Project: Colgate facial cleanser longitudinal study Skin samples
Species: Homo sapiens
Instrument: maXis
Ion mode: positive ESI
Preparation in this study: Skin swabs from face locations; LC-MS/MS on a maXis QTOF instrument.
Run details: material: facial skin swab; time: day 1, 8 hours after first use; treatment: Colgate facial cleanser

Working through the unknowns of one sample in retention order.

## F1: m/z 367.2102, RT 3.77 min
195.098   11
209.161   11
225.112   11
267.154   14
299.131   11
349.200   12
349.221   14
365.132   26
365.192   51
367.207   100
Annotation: Ion formula probably C18H32NaO6+. This scan alone may not settle the call.

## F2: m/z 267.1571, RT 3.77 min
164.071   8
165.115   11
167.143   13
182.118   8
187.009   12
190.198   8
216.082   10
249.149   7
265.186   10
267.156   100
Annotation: Composition C15H23O4+; not identified further. This scan alone may not settle the call.

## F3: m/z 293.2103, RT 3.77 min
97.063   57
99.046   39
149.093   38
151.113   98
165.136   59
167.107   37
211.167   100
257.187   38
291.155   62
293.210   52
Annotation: Ion formula probably C18H29O3+. Some main peaks are unassigned, so the spectrum may be mixed.

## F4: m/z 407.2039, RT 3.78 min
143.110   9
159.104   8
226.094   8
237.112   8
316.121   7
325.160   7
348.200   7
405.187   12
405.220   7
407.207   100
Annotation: Ion formula probably C22H31O7+. This scan alone may not settle the call.

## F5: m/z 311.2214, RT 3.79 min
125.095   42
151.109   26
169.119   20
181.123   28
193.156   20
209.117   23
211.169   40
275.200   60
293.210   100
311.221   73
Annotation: Ion C18H31O4+, likely [M+H]+ of C18H30O4; structure open. Estimated probability 0.82.
Assigned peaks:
  125.095: C8H13O+ (loss of C10H18O3)
  181.123: C11H17O2+ (loss of C7H14O2)
  209.117: C12H17O3+ (loss of C6H14O)
  211.169: C13H23O2+ (loss of C5H8O2)
  275.200: C18H27O2+ (loss of 2 H2O)
  293.210: C18H29O3+ (loss of H2O)
  311.221: C18H31O4+ precursor

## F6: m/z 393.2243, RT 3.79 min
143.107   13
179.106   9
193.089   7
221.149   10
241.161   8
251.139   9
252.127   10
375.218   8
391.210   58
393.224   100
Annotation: Ion formula probably C20H34NaO6+. This scan alone may not settle the call.

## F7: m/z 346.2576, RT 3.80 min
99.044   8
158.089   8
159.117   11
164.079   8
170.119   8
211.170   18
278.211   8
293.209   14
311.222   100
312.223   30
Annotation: Ion formula probably C18H36NO5+. Estimated probability 0.82.
Assigned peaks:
  99.044: C5H7O2+
  159.117: C12H15+ (loss of C6H21NO5)
  211.170: C13H23O2+ (loss of C5H13NO3)
  278.211: C17H28NO2+ (loss of CH8O3)
  293.209: C18H29O3+ (loss of 2 H2O + NH3)
  311.222: C18H31O4+ (loss of H2O + NH3)

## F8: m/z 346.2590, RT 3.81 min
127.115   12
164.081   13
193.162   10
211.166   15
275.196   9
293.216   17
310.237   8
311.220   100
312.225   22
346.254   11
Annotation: Ion formula probably C18H36NO5+. Estimated probability 0.58.
Assigned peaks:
  310.237: C18H32NO3+ (loss of 2 H2O)
  311.220: C18H31O4+ (loss of H2O + NH3)

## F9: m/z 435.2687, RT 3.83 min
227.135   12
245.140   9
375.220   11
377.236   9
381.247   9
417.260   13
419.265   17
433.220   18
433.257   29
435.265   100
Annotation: Losses from the precursor: H2O to 417.260. No confident formula. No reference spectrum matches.

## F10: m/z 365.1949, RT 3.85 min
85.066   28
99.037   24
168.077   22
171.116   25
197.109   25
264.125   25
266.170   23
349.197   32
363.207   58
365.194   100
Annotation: Ion formula probably C20H29O6+. This scan alone may not settle the call. Some main peaks are unassigned, so the spectrum may be mixed.

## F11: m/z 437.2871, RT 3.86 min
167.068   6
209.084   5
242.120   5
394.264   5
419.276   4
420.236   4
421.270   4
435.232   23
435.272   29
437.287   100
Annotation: Losses from the precursor: H2O to 419.276. No confident formula. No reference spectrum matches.

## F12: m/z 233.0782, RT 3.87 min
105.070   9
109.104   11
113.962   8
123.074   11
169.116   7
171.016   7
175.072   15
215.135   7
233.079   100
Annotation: Ion formula probably C11H14NaO4+.

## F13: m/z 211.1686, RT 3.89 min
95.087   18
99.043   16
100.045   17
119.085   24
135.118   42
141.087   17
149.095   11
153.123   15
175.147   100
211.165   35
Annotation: Ion formula probably C13H23O2+. Estimated probability 0.86.
Assigned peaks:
  95.087: C7H11+ (loss of C6H12O2)
  99.043: C5H7O2+ (loss of C8H16)
  149.095: C10H13O+ (loss of C3H10O)
  175.147: C13H19+ (loss of 2 H2O)
Candidates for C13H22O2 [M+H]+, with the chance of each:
  CCCC1(C)CCC2C(C1)OC(=O)C2C, p=0.12
  Octahydro-2,5,5,8a-tetramethyl-7H-1-benzopyran-7-one, CC1CCC2C(C)(C)CC(=O)CC2(C)O1, p=0.08
  6-tert-butyl-3,4,4a,5,6,7,8,8a-octahydrochromen-2-one, CC(C)(C)C1CCC2OC(=O)CCC2C1, p=0.06
  3,3-di(propan-2-yl)-6-oxabicyclo[3.2.1]octan-7-one, CC(C)C1(C(C)C)CC2CC(C1)C(=O)O2, p=0.04
  something else, p=0.70

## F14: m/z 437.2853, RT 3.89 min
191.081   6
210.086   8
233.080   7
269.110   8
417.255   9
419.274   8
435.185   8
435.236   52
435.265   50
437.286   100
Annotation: Losses from the precursor: H2O to 419.274. No confident formula. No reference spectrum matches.

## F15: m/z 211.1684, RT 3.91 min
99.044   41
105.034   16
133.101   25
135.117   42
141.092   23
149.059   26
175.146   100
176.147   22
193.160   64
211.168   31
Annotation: Composition C13H23O2+; not identified further. This scan alone may not settle the call.
